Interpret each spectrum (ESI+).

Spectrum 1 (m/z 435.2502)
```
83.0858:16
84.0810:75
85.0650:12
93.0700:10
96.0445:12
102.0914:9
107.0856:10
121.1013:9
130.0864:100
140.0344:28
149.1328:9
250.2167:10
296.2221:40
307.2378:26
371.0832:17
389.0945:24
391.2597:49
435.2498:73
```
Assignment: Small ions: 149.1328 C11H17+, 140.0344 C6H6NO3+, 130.0864 C6H12NO2+, 121.1013 C9H13+, 107.0856 C8H11+, 102.0914 C5H12NO+, 96.0445 C5H6NO+, 93.0700 C7H9+, 85.0650 C5H9O+, 84.0810 C5H10N+, 83.0858 C6H11+. No formula scored well. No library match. Observed at 429 s.

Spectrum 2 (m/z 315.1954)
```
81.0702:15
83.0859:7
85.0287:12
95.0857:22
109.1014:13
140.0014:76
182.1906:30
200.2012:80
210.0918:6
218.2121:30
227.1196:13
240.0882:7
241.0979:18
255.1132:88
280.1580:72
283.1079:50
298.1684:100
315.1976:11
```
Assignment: Small ions: 109.1014 C8H13+, 95.0857 C7H11+, 85.0287 C4H5O2+, 83.0859 C6H11+, 81.0702 C6H9+. No formula scored well. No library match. Observed at 430 s.

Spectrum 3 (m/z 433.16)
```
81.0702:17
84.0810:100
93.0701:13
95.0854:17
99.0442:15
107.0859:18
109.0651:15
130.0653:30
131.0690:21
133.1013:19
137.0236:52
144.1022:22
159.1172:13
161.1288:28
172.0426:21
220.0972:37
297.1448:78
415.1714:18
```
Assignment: Small ions: 161.1288 C7H17N2O2+, 159.1172 C12H15+, 144.1022 C7H14NO2+, 133.1013 C10H13+, 130.0653 C9H8N+, 109.0651 C7H9O+, 107.0859 C8H11+, 99.0442 C5H7O2+, 95.0854 C7H11+, 93.0701 C7H9+, 84.0810 C5H10N+, 81.0702 C6H9+. No formula scored well. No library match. Observed at 430 s.

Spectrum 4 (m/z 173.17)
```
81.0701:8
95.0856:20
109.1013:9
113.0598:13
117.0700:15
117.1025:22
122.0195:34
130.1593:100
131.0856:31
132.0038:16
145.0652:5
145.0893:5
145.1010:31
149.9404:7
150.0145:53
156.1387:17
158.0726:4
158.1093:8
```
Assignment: No formula scored well. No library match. Observed at 432 s.

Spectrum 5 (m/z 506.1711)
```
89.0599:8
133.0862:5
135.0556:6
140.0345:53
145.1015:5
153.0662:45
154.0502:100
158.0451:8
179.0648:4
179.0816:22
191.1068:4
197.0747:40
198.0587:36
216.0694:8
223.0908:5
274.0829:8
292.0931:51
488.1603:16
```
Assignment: Small ions: 158.0451 C6H8NO4+, 154.0502 C7H8NO3+, 153.0662 C7H9N2O2+, 145.1015 C11H13+, 140.0345 C6H6NO3+, 89.0599 C4H9O2+. No formula scored well. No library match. Observed at 432 s.

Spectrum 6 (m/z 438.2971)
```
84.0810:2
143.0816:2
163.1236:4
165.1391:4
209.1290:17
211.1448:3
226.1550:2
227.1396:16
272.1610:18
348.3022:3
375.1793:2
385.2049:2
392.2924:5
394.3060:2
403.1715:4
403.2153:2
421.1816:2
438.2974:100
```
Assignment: Small ions: 165.1391 C10H17N2+, 163.1236 C10H15N2+, 143.0816 C6H11N2O2+, 84.0810 C5H10N+. No formula scored well. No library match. Observed at 432 s.

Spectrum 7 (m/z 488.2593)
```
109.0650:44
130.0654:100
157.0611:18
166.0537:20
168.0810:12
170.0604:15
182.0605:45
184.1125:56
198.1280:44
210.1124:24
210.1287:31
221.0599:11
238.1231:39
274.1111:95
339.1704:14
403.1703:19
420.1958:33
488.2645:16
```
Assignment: Small ions: 157.0611 C6H9N2O3+, 130.0654 C9H8N+, 109.0650 C7H9O+. No formula scored well. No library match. Observed at 434 s.

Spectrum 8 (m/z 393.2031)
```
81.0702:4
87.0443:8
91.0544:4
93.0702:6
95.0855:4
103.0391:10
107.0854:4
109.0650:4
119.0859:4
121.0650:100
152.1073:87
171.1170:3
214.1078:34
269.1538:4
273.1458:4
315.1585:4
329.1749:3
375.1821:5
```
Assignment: Small ions: 152.1073 C9H14NO+, 121.0650 C8H9O+, 103.0391 C4H7O3+, 93.0702 C7H9+, 87.0443 C4H7O2+. No formula scored well. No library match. Observed at 435 s.

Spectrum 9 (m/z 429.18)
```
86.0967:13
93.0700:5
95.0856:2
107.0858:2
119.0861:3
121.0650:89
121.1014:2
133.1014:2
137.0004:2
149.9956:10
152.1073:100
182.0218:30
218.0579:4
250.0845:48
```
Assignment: Small ions: 152.1073 C9H14NO+, 121.0650 C8H9O+, 86.0967 C5H12N+. No formula scored well. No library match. Observed at 435 s.

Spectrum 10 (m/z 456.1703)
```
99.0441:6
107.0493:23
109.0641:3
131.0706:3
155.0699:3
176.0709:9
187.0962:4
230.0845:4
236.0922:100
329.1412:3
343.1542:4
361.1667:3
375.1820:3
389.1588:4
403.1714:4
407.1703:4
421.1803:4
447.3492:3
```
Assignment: Small ions: 107.0493 C7H7O+, 99.0441 C5H7O2+. No formula scored well. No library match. Observed at 436 s.

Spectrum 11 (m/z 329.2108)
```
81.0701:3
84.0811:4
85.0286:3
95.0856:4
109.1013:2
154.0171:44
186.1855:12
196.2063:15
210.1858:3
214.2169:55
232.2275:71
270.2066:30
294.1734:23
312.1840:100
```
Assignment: No formula scored well. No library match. Observed at 443 s.

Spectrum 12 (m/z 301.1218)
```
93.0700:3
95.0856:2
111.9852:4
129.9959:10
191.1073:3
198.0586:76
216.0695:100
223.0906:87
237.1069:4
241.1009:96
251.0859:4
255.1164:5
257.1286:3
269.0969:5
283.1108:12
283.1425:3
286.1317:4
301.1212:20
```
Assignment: No formula scored well. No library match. Observed at 446 s.

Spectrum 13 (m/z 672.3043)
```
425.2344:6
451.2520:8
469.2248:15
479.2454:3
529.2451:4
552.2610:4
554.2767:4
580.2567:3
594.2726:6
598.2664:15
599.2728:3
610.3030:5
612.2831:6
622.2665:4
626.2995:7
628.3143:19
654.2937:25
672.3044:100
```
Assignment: No formula scored well. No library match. Observed at 448 s.

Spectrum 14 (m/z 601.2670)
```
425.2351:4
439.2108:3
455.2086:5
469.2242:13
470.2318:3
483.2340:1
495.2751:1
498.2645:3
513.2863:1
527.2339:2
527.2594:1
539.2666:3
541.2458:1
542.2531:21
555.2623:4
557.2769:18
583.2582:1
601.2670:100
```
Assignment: No formula scored well. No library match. Observed at 448 s.

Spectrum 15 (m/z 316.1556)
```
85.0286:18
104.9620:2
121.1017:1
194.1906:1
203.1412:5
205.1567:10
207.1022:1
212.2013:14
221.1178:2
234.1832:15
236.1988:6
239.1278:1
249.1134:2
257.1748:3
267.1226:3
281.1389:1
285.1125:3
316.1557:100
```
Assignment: Small ions: 121.1017 C9H13+, 85.0286 C4H5O2+. No formula scored well. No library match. Observed at 450 s.

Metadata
Source given for the study: environmental samples
MS platform: Q Exactive
Preparation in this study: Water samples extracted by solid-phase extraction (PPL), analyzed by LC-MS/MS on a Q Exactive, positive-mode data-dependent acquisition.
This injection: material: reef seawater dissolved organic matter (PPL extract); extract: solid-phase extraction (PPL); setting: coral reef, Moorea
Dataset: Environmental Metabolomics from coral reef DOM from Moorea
